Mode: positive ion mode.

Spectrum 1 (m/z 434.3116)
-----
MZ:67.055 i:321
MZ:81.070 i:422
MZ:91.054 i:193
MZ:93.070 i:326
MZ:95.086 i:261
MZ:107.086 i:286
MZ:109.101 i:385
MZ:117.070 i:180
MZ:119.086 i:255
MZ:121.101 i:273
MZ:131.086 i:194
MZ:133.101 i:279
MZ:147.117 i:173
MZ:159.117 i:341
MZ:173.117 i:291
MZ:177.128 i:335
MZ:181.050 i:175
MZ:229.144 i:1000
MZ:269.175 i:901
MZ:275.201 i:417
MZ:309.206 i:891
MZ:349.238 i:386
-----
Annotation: By mass alone: 173.117 C9H17O3+, 159.117 C12H15+, 147.117 C11H15+, 133.101 C10H13+, 131.086 C10H11+, 121.101 C9H13+, 119.086 C9H11+, 117.070 C9H9+, 109.101 C8H13+, 107.086 C8H11+, 95.086 C7H11+, 93.070 C7H9+, 91.054 C7H7+, 81.070 C6H9+, 67.055 C5H7+. Ranked ion formulas (unconfirmed): C22H44NO7+, score 0.26. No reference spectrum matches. tR 3.1 min.

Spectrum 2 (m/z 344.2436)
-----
MZ:57.034 i:415 annotation:C3H5O+
MZ:67.055 i:566 annotation:C5H7+
MZ:69.070 i:420 annotation:C5H9+
MZ:79.054 i:694 annotation:C6H7+
MZ:81.034 i:394 annotation:C5H5O+
MZ:81.070 i:908 annotation:C6H9+
MZ:91.054 i:370 annotation:C7H7+
MZ:93.070 i:1000 annotation:C7H9+
MZ:95.049 i:386 annotation:C6H7O+
MZ:95.086 i:704 annotation:C7H11+
MZ:97.065 i:353 annotation:C6H9O+
MZ:97.101 i:586 annotation:C7H13+
MZ:107.086 i:692 annotation:C8H11+
MZ:109.065 i:645 annotation:C7H9O+
MZ:109.101 i:458 annotation:C8H13+
MZ:119.086 i:416 annotation:C9H11+
MZ:121.101 i:611 annotation:C9H13+
MZ:123.081 i:544 annotation:C8H11O+
MZ:125.096 i:628 annotation:C8H13O+
MZ:131.086 i:379 annotation:C10H11+
MZ:189.112 i:384 annotation:C9H17O4+
MZ:291.195 i:626 annotation:C18H27O3+
-----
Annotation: Tentatively the lipid FA 18:3;O3 (C18H30O5, [M+NH4]+). tR 3.1 min.

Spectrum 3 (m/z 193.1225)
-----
MZ:58.066 i:101
MZ:67.055 i:66 annotation:C5H7+
MZ:79.054 i:113 annotation:C6H7+
MZ:81.034 i:241 annotation:C5H5O+
MZ:81.070 i:66 annotation:C6H9+
MZ:91.054 i:142 annotation:C7H7+
MZ:93.070 i:148 annotation:C7H9+
MZ:95.049 i:129 annotation:C6H7O+
MZ:105.070 i:547 annotation:C8H9+
MZ:115.054 i:69 annotation:C9H7+
MZ:119.049 i:410 annotation:C8H7O+
MZ:119.086 i:85 annotation:C9H11+
MZ:120.052 i:74
MZ:131.086 i:63 annotation:C10H11+
MZ:133.065 i:683 annotation:C9H9O+
MZ:133.101 i:167 annotation:C10H13+
MZ:135.044 i:318 annotation:C8H7O2+
MZ:147.117 i:69 annotation:C11H15+
MZ:157.101 i:63 annotation:C12H13+
MZ:161.060 i:1000
MZ:175.112 i:77 annotation:C12H15O+
MZ:193.122 i:122 annotation:precursor
-----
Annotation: Ion formula C12H17O2+; adduct and structure open. May be an in-source fragment. tR 3.2 min.

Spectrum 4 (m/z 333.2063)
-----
MZ:67.055 i:96 annotation:C5H7+
MZ:69.070 i:134 annotation:C5H9+
MZ:81.070 i:156 annotation:C6H9+
MZ:83.049 i:110 annotation:C5H7O+
MZ:93.070 i:76 annotation:C7H9+
MZ:95.086 i:111 annotation:C7H11+
MZ:97.065 i:106 annotation:C6H9O+
MZ:101.060 i:123 annotation:C5H9O2+
MZ:107.086 i:93 annotation:C8H11+
MZ:109.101 i:562 annotation:C8H13+
MZ:115.075 i:163 annotation:C6H11O2+
MZ:119.086 i:75 annotation:C9H11+
MZ:121.101 i:72 annotation:C9H13+
MZ:135.080 i:100 annotation:C9H11O+
MZ:137.060 i:875 annotation:C8H9O2+
MZ:163.076 i:83 annotation:C10H11O2+
MZ:167.071 i:1000 annotation:C9H11O3+
MZ:168.074 i:72
MZ:288.099 i:198
MZ:297.186 i:71 annotation:C20H25O2+
MZ:315.195 i:83 annotation:C20H27O3+
MZ:333.204 i:174 annotation:precursor
-----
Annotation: Ion formula C20H29O4+; adduct and structure open. This scan alone may not settle the call. tR 3.2 min.

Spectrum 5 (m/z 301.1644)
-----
MZ:55.055 i:228 annotation:C4H7+
MZ:59.050 i:134 annotation:C3H7O+
MZ:67.055 i:57 annotation:C5H7+
MZ:69.034 i:644 annotation:C4H5O+
MZ:81.070 i:104 annotation:C6H9+
MZ:83.049 i:1000 annotation:C5H7O+
MZ:83.086 i:63 annotation:C6H11+
MZ:91.054 i:67 annotation:C7H7+
MZ:93.070 i:84 annotation:C7H9+
MZ:95.086 i:97 annotation:C7H11+
MZ:97.101 i:67 annotation:C7H13+
MZ:101.060 i:322 annotation:C5H9O2+
MZ:107.086 i:57 annotation:C8H11+
MZ:115.075 i:224 annotation:C6H11O2+
MZ:119.086 i:57 annotation:C9H11+
MZ:121.101 i:65 annotation:C9H13+
MZ:125.096 i:68 annotation:C8H13O+
MZ:131.086 i:59 annotation:C10H11+
MZ:189.112 i:84 annotation:C9H17O4+
MZ:241.087 i:62
MZ:249.184 i:106
MZ:265.178 i:66
-----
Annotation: Best ion formula, uncertain: C15H25O6+. tR 3.2 min.

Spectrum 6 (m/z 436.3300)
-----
MZ:67.055 i:263 annotation:C5H7+
MZ:71.050 i:115 annotation:C4H7O+
MZ:79.055 i:92 annotation:C6H7+
MZ:81.070 i:292 annotation:C6H9+
MZ:83.086 i:89 annotation:C6H11+
MZ:93.070 i:184 annotation:C7H9+
MZ:95.086 i:135 annotation:C7H11+
MZ:99.081 i:93 annotation:C6H11O+
MZ:107.086 i:120 annotation:C8H11+
MZ:109.101 i:315 annotation:C8H13+
MZ:119.086 i:87 annotation:C9H11+
MZ:133.102 i:86 annotation:C10H13+
MZ:149.133 i:196 annotation:C11H17+
MZ:150.078 i:461
MZ:155.106 i:108 annotation:C9H15O2+
MZ:159.117 i:240 annotation:C12H15+
MZ:173.118 i:291 annotation:C9H17O3+
MZ:177.128 i:218 annotation:C12H17O+
MZ:179.143 i:121 annotation:C12H19O+
MZ:229.144 i:952 annotation:C12H21O4+
MZ:269.175 i:1000
MZ:351.255 i:89 annotation:C21H35O4+
-----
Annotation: Ion C22H46NO7+, likely [M+NH4]+ of C22H42O7; structure open. tR 3.3 min.

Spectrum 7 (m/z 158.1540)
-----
MZ:55.055 i:56 annotation:C4H7+
MZ:55.935 i:76
MZ:57.070 i:113 annotation:C4H9+
MZ:69.070 i:110 annotation:C5H9+
MZ:79.054 i:34 annotation:C6H7+
MZ:81.070 i:27 annotation:C6H9+
MZ:83.049 i:62 annotation:C5H7O+
MZ:93.070 i:54
MZ:95.086 i:54 annotation:C7H11+
MZ:97.008 i:52
MZ:97.065 i:33
MZ:97.101 i:39 annotation:C7H13+
MZ:102.091 i:379 annotation:C5H12NO+
MZ:106.992 i:58
MZ:117.070 i:67
MZ:125.003 i:136
MZ:128.951 i:76
MZ:131.086 i:90
MZ:135.946 i:36
MZ:139.112 i:47
MZ:146.961 i:53
MZ:158.154 i:1000 annotation:precursor
-----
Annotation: Ion C9H20NO+, likely [M+H]+ of C9H19NO; structure open. tR 3.3 min.

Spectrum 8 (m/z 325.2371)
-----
MZ:57.034 i:386 annotation:C3H5O+
MZ:67.055 i:369 annotation:C5H7+
MZ:79.054 i:309 annotation:C6H7+
MZ:81.070 i:459 annotation:C6H9+
MZ:83.086 i:237 annotation:C6H11+
MZ:93.070 i:360 annotation:C7H9+
MZ:95.086 i:384 annotation:C7H11+
MZ:97.065 i:410 annotation:C6H9O+
MZ:97.101 i:369 annotation:C7H13+
MZ:107.086 i:348 annotation:C8H11+
MZ:109.101 i:300 annotation:C8H13+
MZ:119.086 i:299 annotation:C9H11+
MZ:121.101 i:291 annotation:C9H13+
MZ:125.096 i:399 annotation:C8H13O+
MZ:133.101 i:236 annotation:C10H13+
MZ:135.081 i:291 annotation:C9H11O+
MZ:159.081 i:535 annotation:C11H11O+
MZ:233.154 i:505
MZ:271.169 i:412
MZ:275.200 i:310 annotation:C18H27O2+
MZ:289.180 i:1000
MZ:307.190 i:392
-----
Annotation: Ion C19H33O4+, likely [M+H]+ of C19H32O4; structure open. tR 3.4 min.

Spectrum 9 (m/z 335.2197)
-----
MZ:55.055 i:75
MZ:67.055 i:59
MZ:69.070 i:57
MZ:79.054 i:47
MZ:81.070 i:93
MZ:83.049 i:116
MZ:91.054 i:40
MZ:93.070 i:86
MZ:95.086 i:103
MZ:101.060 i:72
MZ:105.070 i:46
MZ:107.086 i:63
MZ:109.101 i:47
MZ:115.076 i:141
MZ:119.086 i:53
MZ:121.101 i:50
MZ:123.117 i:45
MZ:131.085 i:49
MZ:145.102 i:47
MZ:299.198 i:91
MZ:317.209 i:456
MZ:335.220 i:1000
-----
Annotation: Neutral losses: H2O to 317.209, 2 H2O to 299.198. By mass alone: 131.085 C10H11+, 123.117 C9H15+, 121.101 C9H13+, 119.086 C9H11+, 115.076 C6H11O2+, 109.101 C8H13+, 107.086 C8H11+, 105.070 C8H9+, 101.060 C5H9O2+, 95.086 C7H11+, 93.070 C7H9+, 91.054 C7H7+, 83.049 C5H7O+, 81.070 C6H9+, 79.054 C6H7+, 69.070 C5H9+, 67.055 C5H7+, 55.055 C4H7+. Ranked ion formulas (unconfirmed): C18H32NaO4+, score 0.49. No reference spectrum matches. tR 3.4 min.

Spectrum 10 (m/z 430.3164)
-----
MZ:67.055 i:384 annotation:C5H7+
MZ:69.070 i:267 annotation:C5H9+
MZ:81.070 i:371 annotation:C6H9+
MZ:88.076 i:1000
MZ:93.070 i:382 annotation:C7H9+
MZ:95.085 i:395 annotation:C7H11+
MZ:105.070 i:428 annotation:C8H9+
MZ:107.086 i:448 annotation:C8H11+
MZ:109.065 i:311 annotation:C7H9O+
MZ:109.102 i:486 annotation:C8H13+
MZ:115.087 i:408
MZ:119.086 i:410 annotation:C9H11+
MZ:121.101 i:343 annotation:C9H13+
MZ:133.101 i:384 annotation:C10H13+
MZ:135.081 i:327 annotation:C9H11O+
MZ:136.062 i:460
MZ:145.101 i:385 annotation:C11H13+
MZ:147.117 i:373 annotation:C11H15+
MZ:149.096 i:324 annotation:C10H13O+
MZ:173.133 i:331 annotation:C13H17+
MZ:200.201 i:367 annotation:C12H26NO+
MZ:275.202 i:370
-----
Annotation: Ion formula C23H44NO6+; adduct and structure open. This scan alone may not settle the call. tR 3.4 min.

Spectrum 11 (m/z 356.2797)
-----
MZ:62.061 i:813 annotation:C2H8NO+
MZ:67.055 i:177 annotation:C5H7+
MZ:69.070 i:83 annotation:C5H9+
MZ:79.054 i:81 annotation:C6H7+
MZ:81.070 i:252 annotation:C6H9+
MZ:83.086 i:86 annotation:C6H11+
MZ:93.070 i:148 annotation:C7H9+
MZ:95.086 i:218 annotation:C7H11+
MZ:105.070 i:96 annotation:C8H9+
MZ:107.086 i:130 annotation:C8H11+
MZ:109.101 i:132 annotation:C8H13+
MZ:119.086 i:88 annotation:C9H11+
MZ:121.101 i:116 annotation:C9H13+
MZ:133.101 i:102 annotation:C10H13+
MZ:135.117 i:76 annotation:C10H15+
MZ:147.117 i:82 annotation:C11H15+
MZ:198.149 i:166 annotation:C11H20NO2+
MZ:216.160 i:76 annotation:C11H22NO3+
MZ:238.180 i:1000 annotation:C14H24NO2+
MZ:289.179 i:172
MZ:294.243 i:94 annotation:C18H32NO2+
MZ:320.258 i:156 annotation:C20H34NO2+
-----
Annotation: Ion C20H38NO4+, likely [M+H]+ of C20H37NO4; structure open. Class: Organonitrogen compounds. tR 3.4 min.

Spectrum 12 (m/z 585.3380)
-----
MZ:81.070 i:112 annotation:C6H9+
MZ:84.081 i:86 annotation:C5H10N+
MZ:95.086 i:33
MZ:99.044 i:60 annotation:C5H7O2+
MZ:102.091 i:85 annotation:C5H12NO+
MZ:115.039 i:65 annotation:C5H7O3+
MZ:123.117 i:259 annotation:C9H15+
MZ:159.065 i:218 annotation:C7H11O4+
MZ:176.092 i:37
MZ:202.108 i:70 annotation:C9H16NO4+
MZ:216.123 i:1000 annotation:C10H18NO4+
MZ:217.127 i:61
MZ:242.139 i:42 annotation:C12H20NO4+
MZ:324.217 i:48 annotation:C18H30NO4+
MZ:371.218 i:93 annotation:C18H31N2O6+
MZ:585.340 i:149 annotation:precursor
-----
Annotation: Best ion formula, uncertain: C29H49N2O10+. tR 3.5 min.

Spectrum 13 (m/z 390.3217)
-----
MZ:67.055 i:361 annotation:C5H7+
MZ:69.070 i:282 annotation:C5H9+
MZ:71.049 i:248 annotation:C4H7O+
MZ:71.086 i:319 annotation:C5H11+
MZ:79.055 i:268 annotation:C6H7+
MZ:81.070 i:713 annotation:C6H9+
MZ:91.054 i:193 annotation:C7H7+
MZ:93.070 i:333 annotation:C7H9+
MZ:95.086 i:436 annotation:C7H11+
MZ:97.065 i:227 annotation:C6H9O+
MZ:97.101 i:265 annotation:C7H13+
MZ:99.081 i:227 annotation:C6H11O+
MZ:105.070 i:245 annotation:C8H9+
MZ:107.086 i:284 annotation:C8H11+
MZ:109.065 i:351 annotation:C7H9O+
MZ:109.101 i:247 annotation:C8H13+
MZ:119.086 i:267 annotation:C9H11+
MZ:121.101 i:333 annotation:C9H13+
MZ:125.096 i:269 annotation:C8H13O+
MZ:133.101 i:212 annotation:C10H13+
MZ:149.024 i:1000
MZ:277.217 i:195 annotation:C18H29O2+
-----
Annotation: Ion C21H44NO5+, likely [M+NH4]+ of C21H40O5; structure open. tR 3.5 min.

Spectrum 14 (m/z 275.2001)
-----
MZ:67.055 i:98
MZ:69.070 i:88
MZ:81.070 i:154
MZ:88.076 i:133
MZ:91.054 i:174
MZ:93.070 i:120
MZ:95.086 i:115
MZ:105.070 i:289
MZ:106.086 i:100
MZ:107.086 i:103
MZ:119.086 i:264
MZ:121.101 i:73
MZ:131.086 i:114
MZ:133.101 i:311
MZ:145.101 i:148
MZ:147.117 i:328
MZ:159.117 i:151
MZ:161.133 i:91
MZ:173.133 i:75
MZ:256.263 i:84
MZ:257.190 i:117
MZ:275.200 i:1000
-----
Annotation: Neutral losses: H2O to 257.190. By mass alone: 173.133 C13H17+, 161.133 C12H17+, 159.117 C12H15+, 147.117 C11H15+, 145.101 C11H13+, 133.101 C10H13+, 131.086 C10H11+, 121.101 C9H13+, 119.086 C9H11+, 107.086 C8H11+, 105.070 C8H9+, 95.086 C7H11+, 93.070 C7H9+, 91.054 C7H7+, 81.070 C6H9+, 69.070 C5H9+, 67.055 C5H7+. Formula: undetermined. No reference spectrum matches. tR 3.5 min.

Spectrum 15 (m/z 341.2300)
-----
MZ:67.055 i:232 annotation:C5H7+
MZ:69.070 i:710 annotation:C5H9+
MZ:79.054 i:171 annotation:C6H7+
MZ:81.070 i:338 annotation:C6H9+
MZ:83.049 i:369 annotation:C5H7O+
MZ:93.070 i:318 annotation:C7H9+
MZ:95.086 i:317 annotation:C7H11+
MZ:97.065 i:446 annotation:C6H9O+
MZ:107.049 i:165 annotation:C7H7O+
MZ:107.086 i:269 annotation:C8H11+
MZ:109.101 i:245 annotation:C8H13+
MZ:119.086 i:178 annotation:C9H11+
MZ:121.101 i:297 annotation:C9H13+
MZ:123.081 i:202 annotation:C8H11O+
MZ:125.096 i:168 annotation:C8H13O+
MZ:133.101 i:229 annotation:C10H13+
MZ:137.096 i:174 annotation:C9H13O+
MZ:139.112 i:160 annotation:C9H15O+
MZ:149.096 i:369 annotation:C10H13O+
MZ:173.117 i:151 annotation:C9H17O3+
MZ:273.185 i:287 annotation:C18H25O2+
MZ:291.195 i:1000 annotation:C18H27O3+
-----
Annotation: Ion C19H33O5+, likely [M+H]+ of C19H32O5; structure open. tR 3.5 min.

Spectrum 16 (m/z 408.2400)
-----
MZ:67.055 i:135 annotation:C5H7+
MZ:69.034 i:118 annotation:C4H5O+
MZ:69.070 i:84 annotation:C5H9+
MZ:81.070 i:196 annotation:C6H9+
MZ:83.049 i:175 annotation:C5H7O+
MZ:93.070 i:120 annotation:C7H9+
MZ:95.049 i:111 annotation:C6H7O+
MZ:95.086 i:172 annotation:C7H11+
MZ:107.085 i:103 annotation:C8H11+
MZ:109.101 i:137 annotation:C8H13+
MZ:115.076 i:107 annotation:C6H11O2+
MZ:119.086 i:78 annotation:C9H11+
MZ:121.101 i:104 annotation:C9H13+
MZ:135.117 i:77 annotation:C10H15+
MZ:151.112 i:337 annotation:C10H15O+
MZ:223.134 i:85 annotation:C13H19O3+
MZ:275.201 i:107 annotation:C18H27O2+
MZ:277.217 i:79 annotation:C18H29O2+
MZ:293.211 i:1000 annotation:C18H29O3+
MZ:294.215 i:110
MZ:359.190 i:100 annotation:C18H31O5S+
MZ:408.244 i:894 annotation:precursor
-----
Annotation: Ion C19H38NO6S+, likely [M+NH4]+ of C19H34O6S; structure open. This scan alone may not settle the call. tR 3.5 min.

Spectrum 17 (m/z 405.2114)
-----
MZ:55.055 i:141 annotation:C4H7+
MZ:59.050 i:147 annotation:C3H7O+
MZ:67.055 i:68 annotation:C5H7+
MZ:69.034 i:621 annotation:C4H5O+
MZ:81.070 i:75 annotation:C6H9+
MZ:83.049 i:1000 annotation:C5H7O+
MZ:87.044 i:202 annotation:C4H7O2+
MZ:93.070 i:50 annotation:C7H9+
MZ:95.086 i:61 annotation:C7H11+
MZ:99.081 i:42 annotation:C6H11O+
MZ:101.060 i:740 annotation:C5H9O2+
MZ:105.070 i:112 annotation:C8H9+
MZ:109.101 i:55 annotation:C8H13+
MZ:115.075 i:200 annotation:C6H11O2+
MZ:119.070 i:153 annotation:C5H11O3+
MZ:121.065 i:42 annotation:C8H9O+
MZ:169.086 i:161 annotation:C9H13O3+
MZ:173.118 i:51 annotation:C9H17O3+
MZ:187.097 i:65 annotation:C9H15O4+
MZ:201.112 i:66 annotation:C10H17O4+
MZ:229.144 i:47 annotation:C12H21O4+
MZ:269.175 i:58 annotation:C15H25O4+
-----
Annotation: Best ion formula, uncertain: C19H33O9+. tR 3.6 min.

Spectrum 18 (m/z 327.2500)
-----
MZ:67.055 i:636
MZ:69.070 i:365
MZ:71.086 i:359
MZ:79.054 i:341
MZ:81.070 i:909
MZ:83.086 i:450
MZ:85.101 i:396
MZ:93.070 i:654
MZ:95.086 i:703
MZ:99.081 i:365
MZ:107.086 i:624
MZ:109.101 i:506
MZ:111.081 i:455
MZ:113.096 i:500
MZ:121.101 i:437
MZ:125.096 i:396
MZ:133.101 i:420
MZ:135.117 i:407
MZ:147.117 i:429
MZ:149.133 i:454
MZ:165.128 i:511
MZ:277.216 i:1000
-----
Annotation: By mass alone: 125.096 C8H13O+, 121.101 C9H13+, 113.096 C7H13O+, 111.081 C7H11O+, 109.101 C8H13+, 107.086 C8H11+, 99.081 C6H11O+, 95.086 C7H11+, 93.070 C7H9+, 85.101 C6H13+, 83.086 C6H11+, 81.070 C6H9+, 79.054 C6H7+, 71.086 C5H11+, 69.070 C5H9+, 67.055 C5H7+. Formula: undetermined. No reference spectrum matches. tR 3.6 min.

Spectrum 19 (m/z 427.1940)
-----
MZ:67.055 i:24 annotation:C5H7+
MZ:70.065 i:26
MZ:71.049 i:23 annotation:C4H7O+
MZ:81.070 i:35 annotation:C6H9+
MZ:93.070 i:27 annotation:C7H9+
MZ:95.086 i:30 annotation:C7H11+
MZ:107.086 i:28 annotation:C8H11+
MZ:109.101 i:27 annotation:C8H13+
MZ:116.071 i:57
MZ:133.065 i:308 annotation:C9H9O+
MZ:141.052 i:24 annotation:C5H10NaO3+
MZ:209.079 i:111 annotation:C9H14NaO4+
MZ:213.074 i:70 annotation:C8H14NaO5+
MZ:223.095 i:181 annotation:C10H16NaO4+
MZ:227.090 i:213 annotation:C9H16NaO5+
MZ:237.110 i:116 annotation:C11H18NaO4+
MZ:241.104 i:71 annotation:C10H18NaO5+
MZ:309.131 i:290 annotation:C14H22NaO6+
MZ:313.125 i:49 annotation:C13H22NaO7+
MZ:327.142 i:88 annotation:C14H24NaO7+
MZ:335.091 i:25
MZ:427.194 i:1000 annotation:precursor
-----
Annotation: Ion C19H32NaO9+, likely [M+Na]+ of C19H32O9; structure open. This scan alone may not settle the call. tR 3.6 min.

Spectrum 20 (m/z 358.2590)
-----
MZ:67.055 i:494 annotation:C5H7+
MZ:69.070 i:281 annotation:C5H9+
MZ:79.055 i:489 annotation:C6H7+
MZ:81.070 i:802 annotation:C6H9+
MZ:83.086 i:310 annotation:C6H11+
MZ:93.070 i:720 annotation:C7H9+
MZ:95.086 i:1000 annotation:C7H11+
MZ:97.101 i:432 annotation:C7H13+
MZ:107.086 i:539 annotation:C8H11+
MZ:109.101 i:657 annotation:C8H13+
MZ:113.060 i:380 annotation:C6H9O2+
MZ:119.086 i:266 annotation:C9H11+
MZ:121.101 i:639 annotation:C9H13+
MZ:123.080 i:258 annotation:C8H11O+
MZ:125.096 i:642 annotation:C8H13O+
MZ:131.086 i:262 annotation:C10H11+
MZ:133.101 i:312 annotation:C10H13+
MZ:135.117 i:266 annotation:C10H15+
MZ:147.117 i:272 annotation:C11H15+
MZ:203.128 i:369 annotation:C10H19O4+
MZ:291.196 i:307 annotation:C18H27O3+
MZ:323.222 i:334 annotation:C19H31O4+
-----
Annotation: Best ion formula, uncertain: C19H36NO5+. tR 3.6 min.

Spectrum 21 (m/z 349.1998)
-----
MZ:55.055 i:158 annotation:C4H7+
MZ:67.055 i:153 annotation:C5H7+
MZ:79.054 i:123 annotation:C6H7+
MZ:81.070 i:211 annotation:C6H9+
MZ:83.049 i:285 annotation:C5H7O+
MZ:91.054 i:126 annotation:C7H7+
MZ:93.070 i:180 annotation:C7H9+
MZ:95.086 i:192 annotation:C7H11+
MZ:101.060 i:259 annotation:C5H9O2+
MZ:105.070 i:170 annotation:C8H9+
MZ:107.086 i:146 annotation:C8H11+
MZ:109.101 i:185 annotation:C8H13+
MZ:115.076 i:447 annotation:C6H11O2+
MZ:117.070 i:108 annotation:C9H9+
MZ:119.086 i:117 annotation:C9H11+
MZ:131.086 i:156 annotation:C10H11+
MZ:133.101 i:158 annotation:C10H13+
MZ:145.101 i:218 annotation:C11H13+
MZ:159.117 i:161 annotation:C12H15+
MZ:173.118 i:199 annotation:C9H17O3+
MZ:223.094 i:181
MZ:349.200 i:1000 annotation:precursor
-----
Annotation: Best ion formula, uncertain: C20H29O5+. This scan alone may not settle the call. tR 3.6 min.

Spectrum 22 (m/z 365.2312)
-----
MZ:57.034 i:73 annotation:C3H5O+
MZ:67.055 i:97 annotation:C5H7+
MZ:69.070 i:86 annotation:C5H9+
MZ:79.055 i:54 annotation:C6H7+
MZ:81.070 i:132 annotation:C6H9+
MZ:91.054 i:67 annotation:C7H7+
MZ:93.070 i:88 annotation:C7H9+
MZ:95.086 i:106 annotation:C7H11+
MZ:105.070 i:79 annotation:C8H9+
MZ:107.086 i:92 annotation:C8H11+
MZ:109.065 i:65 annotation:C7H9O+
MZ:109.101 i:108 annotation:C8H13+
MZ:115.076 i:59 annotation:C6H11O2+
MZ:119.086 i:95 annotation:C9H11+
MZ:121.101 i:54 annotation:C9H13+
MZ:127.075 i:59 annotation:C7H11O2+
MZ:131.086 i:64 annotation:C10H11+
MZ:133.101 i:87 annotation:C10H13+
MZ:173.117 i:110 annotation:C9H17O3+
MZ:275.200 i:145 annotation:C18H27O2+
MZ:291.195 i:110 annotation:C18H27O3+
MZ:365.231 i:1000 annotation:precursor
-----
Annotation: Ion C21H33O5+, likely [M+H]+ of C21H32O5; structure open. This scan alone may not settle the call. tR 3.6 min.

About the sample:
Source given for the study: environmental samples
Mass spectrometer: Q Exactive
Preparation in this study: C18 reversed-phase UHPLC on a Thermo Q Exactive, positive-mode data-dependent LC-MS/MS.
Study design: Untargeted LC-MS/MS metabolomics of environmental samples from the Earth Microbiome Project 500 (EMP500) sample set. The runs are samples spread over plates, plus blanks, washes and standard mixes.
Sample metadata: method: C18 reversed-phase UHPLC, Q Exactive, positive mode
Project: EMP 500 Metabolomics
Keywords: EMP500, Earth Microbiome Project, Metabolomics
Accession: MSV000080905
